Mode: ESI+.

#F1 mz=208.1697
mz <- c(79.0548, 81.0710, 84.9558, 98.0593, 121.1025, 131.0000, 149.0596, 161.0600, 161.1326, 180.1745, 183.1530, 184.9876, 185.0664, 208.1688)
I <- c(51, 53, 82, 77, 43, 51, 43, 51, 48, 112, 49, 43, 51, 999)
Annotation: Likely formula C13H21NO ([M+H]+, ion C13H22NO+). Retention time: 3.9 min.

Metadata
Source given for the study: Homo sapiens
Acquired on: maXis
Material: culture supernatant
Strain: Prevotella histicola F0411
Extract: SPE, 100% methanol elution
Medium: reinforced clostridial medium
Setting: anaerobic
Method: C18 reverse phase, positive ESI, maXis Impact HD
Dataset: HMP cultures full set
Tags: bacteria, cultures, gut
